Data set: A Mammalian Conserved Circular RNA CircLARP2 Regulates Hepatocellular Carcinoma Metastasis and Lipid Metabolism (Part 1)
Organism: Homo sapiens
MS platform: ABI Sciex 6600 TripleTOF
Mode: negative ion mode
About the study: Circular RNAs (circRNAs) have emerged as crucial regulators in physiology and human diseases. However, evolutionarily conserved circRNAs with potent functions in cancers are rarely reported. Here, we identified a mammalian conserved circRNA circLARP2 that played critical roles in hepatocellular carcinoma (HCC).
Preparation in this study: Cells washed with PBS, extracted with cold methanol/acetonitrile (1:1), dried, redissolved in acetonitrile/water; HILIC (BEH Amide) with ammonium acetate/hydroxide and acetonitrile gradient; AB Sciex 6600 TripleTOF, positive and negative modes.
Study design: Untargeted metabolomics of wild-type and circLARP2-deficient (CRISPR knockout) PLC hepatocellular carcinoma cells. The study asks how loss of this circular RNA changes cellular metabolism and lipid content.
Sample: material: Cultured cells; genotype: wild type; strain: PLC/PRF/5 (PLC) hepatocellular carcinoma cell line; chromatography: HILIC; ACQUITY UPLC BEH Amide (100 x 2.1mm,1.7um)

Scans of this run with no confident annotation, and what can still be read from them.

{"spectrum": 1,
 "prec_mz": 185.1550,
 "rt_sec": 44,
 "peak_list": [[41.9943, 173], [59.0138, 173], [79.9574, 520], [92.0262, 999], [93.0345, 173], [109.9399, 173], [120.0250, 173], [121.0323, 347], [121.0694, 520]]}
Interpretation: C11H21O2-; most likely C11H22O2 as [M-H]-. No structure assigned.

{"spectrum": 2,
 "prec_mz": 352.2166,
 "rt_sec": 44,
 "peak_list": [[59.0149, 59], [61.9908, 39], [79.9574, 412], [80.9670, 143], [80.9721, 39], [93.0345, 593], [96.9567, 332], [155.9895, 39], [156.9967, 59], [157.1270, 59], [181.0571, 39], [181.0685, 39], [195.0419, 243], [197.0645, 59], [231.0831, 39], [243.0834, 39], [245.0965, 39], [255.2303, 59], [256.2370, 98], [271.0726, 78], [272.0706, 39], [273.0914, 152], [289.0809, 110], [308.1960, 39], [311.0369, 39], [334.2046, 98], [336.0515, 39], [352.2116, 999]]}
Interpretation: Losses from the precursor: H2O to 334.2046. Low-mass fragments fit 59.0149 C2H3O2-. Formula: undetermined. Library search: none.

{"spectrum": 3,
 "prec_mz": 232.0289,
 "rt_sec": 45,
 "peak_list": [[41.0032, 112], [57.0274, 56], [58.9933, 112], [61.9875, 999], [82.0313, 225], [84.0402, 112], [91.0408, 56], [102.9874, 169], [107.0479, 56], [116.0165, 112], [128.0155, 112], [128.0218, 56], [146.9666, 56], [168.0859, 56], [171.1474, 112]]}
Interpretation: Losses from the precursor: C5H7NO3 to 102.9874. Low-mass fragments fit 41.0032 C2HO-. Formula: undetermined. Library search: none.

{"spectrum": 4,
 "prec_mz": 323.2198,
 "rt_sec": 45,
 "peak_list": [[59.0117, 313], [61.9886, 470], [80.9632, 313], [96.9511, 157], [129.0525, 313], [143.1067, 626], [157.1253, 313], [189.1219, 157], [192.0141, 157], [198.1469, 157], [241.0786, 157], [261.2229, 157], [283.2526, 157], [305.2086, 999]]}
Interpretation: Tentative composition C17H32NaO4-. This ion alone may not settle the call.

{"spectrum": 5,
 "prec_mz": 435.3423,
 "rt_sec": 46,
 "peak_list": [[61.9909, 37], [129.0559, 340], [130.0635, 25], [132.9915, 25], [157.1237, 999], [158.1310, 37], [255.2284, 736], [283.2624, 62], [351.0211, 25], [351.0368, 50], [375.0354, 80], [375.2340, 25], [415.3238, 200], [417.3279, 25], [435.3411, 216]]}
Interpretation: Formula: undetermined. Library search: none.

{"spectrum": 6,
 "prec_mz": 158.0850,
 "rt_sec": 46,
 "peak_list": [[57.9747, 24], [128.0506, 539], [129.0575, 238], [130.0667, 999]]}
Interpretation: Low-mass fragments fit 130.0667 C9H8N-, 128.0506 C9H6N-. Formula: undetermined. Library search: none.

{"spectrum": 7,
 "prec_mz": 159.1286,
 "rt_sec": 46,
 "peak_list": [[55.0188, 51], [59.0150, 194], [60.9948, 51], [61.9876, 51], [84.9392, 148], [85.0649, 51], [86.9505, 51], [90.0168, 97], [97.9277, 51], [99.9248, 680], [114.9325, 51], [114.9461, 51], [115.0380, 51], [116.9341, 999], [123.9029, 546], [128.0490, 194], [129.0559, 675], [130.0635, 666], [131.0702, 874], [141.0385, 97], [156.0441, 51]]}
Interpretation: Formula: undetermined. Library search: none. The spectrum may be mixed.

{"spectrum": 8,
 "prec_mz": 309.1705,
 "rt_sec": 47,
 "peak_list": [[59.0138, 69, "C2H3O2-"], [68.9919, 35], [85.0674, 35], [96.9595, 104], [99.0124, 69], [119.9496, 35], [129.0558, 999, "C6H9O3- (C11H16O2 lost)"], [152.0780, 35], [152.0884, 69], [153.0917, 35], [157.1218, 139], [167.1036, 35], [177.0860, 35], [177.9960, 35], [179.1113, 35], [180.0886, 35], [181.1177, 35], [190.0991, 35], [207.0000, 69], [209.1465, 69], [209.1607, 35], [250.1178, 35], [252.0928, 35], [299.2605, 104], [309.1688, 270, "C17H25O5- precursor"]]}
Interpretation: C17H25O5-; most likely C17H26O5 as [M-H]-. No structure assigned. A better scan would help confirm this. Estimated probability 0.89.

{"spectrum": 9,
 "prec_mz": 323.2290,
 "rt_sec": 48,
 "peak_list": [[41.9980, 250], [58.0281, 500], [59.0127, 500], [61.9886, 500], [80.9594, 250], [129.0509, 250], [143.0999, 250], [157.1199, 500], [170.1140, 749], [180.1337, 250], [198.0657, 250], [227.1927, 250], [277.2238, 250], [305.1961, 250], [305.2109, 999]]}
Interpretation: Losses from the precursor: CH2O2 to 277.2238. Low-mass fragments fit 59.0127 C2H3O2-. Formula: undetermined. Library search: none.

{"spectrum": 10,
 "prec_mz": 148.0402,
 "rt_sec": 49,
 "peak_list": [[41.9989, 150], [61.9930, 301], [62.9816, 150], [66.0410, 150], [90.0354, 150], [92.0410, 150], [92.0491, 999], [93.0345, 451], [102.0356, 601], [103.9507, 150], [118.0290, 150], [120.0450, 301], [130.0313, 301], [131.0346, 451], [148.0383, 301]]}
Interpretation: The ion is C8H6NO2-.

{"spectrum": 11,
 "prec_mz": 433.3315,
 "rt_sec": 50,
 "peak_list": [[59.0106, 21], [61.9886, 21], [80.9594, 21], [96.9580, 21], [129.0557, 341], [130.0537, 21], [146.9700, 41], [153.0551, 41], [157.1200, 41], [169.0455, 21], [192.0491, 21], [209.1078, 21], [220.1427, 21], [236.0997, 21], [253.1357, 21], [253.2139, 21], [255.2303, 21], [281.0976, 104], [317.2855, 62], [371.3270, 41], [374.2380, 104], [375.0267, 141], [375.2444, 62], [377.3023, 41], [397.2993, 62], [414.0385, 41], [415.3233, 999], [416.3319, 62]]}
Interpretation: Candidate ion formulas, none certain: C27H45O4- 0.92. The first would be C27H46O4 as [M-H]-. Under C27H45O4-: assigned ions: 415.3233 C27H43O3-, 317.2855 C22H37O-, 153.0551 C8H9O3-, 129.0557 C6H9O3-. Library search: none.

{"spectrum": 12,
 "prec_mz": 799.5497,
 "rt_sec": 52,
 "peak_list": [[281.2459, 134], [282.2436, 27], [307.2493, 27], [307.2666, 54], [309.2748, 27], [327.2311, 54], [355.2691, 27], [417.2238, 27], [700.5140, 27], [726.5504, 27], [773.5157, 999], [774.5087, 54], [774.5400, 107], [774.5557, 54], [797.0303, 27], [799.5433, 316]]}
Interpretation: Tentative composition C44H80O10P-. Some main peaks are unassigned, so the spectrum may be mixed.

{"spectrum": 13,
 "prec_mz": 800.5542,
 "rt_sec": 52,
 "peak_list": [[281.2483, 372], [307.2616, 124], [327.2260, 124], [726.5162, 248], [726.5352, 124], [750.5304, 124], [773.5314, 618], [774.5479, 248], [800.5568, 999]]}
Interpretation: Tentative composition C44H80O10P-. The selected precursor is its M+1 isotope peak. Estimated probability 0.74.

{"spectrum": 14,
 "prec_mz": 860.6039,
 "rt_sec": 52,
 "peak_list": [[129.0556, 999, "C6H9O3-"], [687.5065, 64], [688.5458, 64], [716.5030, 129, "C35H75NO11P- (C11H12 lost)"], [716.5294, 129], [716.5482, 64], [726.5276, 64], [773.5040, 193], [773.5432, 129], [773.5744, 64], [775.5062, 64, "C41H76O11P- (C5H11N lost)"], [799.5513, 193, "C44H80O10P- (C2H7NO lost)"], [800.4614, 64], [800.5131, 129], [800.5449, 740, "C43H79NO10P- (C3H8O lost)"], [800.5767, 64, "C44H83NO9P- (C2H4O2 lost)"], [800.6085, 64]]}
Interpretation: Tentative composition C46H87NO11P-. Estimated probability 0.61.

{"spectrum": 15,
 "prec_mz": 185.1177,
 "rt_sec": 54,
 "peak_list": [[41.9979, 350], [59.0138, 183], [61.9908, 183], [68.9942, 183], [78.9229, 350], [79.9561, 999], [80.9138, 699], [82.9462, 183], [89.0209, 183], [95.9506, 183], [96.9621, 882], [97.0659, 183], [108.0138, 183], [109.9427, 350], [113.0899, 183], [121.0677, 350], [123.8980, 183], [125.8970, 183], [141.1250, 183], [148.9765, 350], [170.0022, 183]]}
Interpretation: Tentative composition C10H17O3-. A better scan would help confirm this. Some main peaks are unassigned, so the spectrum may be mixed. The spectrum may be mixed.

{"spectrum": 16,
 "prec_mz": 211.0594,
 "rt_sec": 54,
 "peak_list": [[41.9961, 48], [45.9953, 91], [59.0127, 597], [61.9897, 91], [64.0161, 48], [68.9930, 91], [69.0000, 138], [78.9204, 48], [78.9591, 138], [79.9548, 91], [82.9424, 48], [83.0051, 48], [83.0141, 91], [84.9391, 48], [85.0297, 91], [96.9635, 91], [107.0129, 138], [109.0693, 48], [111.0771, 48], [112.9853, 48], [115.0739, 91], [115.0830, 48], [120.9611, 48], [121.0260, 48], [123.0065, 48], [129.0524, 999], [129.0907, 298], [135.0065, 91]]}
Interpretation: Low-mass fragments fit 85.0297 C4H5O2-, 83.0141 C4H3O2-, 59.0127 C2H3O2-. Formula: undetermined. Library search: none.

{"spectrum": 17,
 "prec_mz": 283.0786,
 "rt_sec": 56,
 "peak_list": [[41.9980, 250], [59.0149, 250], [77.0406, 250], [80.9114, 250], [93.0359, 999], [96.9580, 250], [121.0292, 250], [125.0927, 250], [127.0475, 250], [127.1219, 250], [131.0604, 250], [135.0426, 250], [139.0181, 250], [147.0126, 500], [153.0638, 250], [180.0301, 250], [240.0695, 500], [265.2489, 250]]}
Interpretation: Low-mass fragments fit 77.0406 C6H5-, 59.0149 C2H3O2-. Formula: undetermined. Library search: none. The spectrum may be mixed.

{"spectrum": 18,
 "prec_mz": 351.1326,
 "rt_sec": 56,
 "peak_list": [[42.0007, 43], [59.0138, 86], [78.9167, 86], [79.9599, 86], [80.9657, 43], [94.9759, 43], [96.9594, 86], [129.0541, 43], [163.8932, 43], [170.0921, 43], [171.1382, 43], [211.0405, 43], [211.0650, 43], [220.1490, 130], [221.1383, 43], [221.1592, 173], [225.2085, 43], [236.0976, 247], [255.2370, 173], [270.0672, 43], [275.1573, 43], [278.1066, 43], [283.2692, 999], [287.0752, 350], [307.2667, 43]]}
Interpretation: Tentative composition C17H25ClNaO4-. This ion alone may not settle the call.

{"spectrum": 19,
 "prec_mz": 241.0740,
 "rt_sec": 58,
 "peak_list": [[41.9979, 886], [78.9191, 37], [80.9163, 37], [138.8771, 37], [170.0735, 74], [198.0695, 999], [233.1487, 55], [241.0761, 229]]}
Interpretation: The ion is C12H9N4O2-. A better scan would help confirm this.
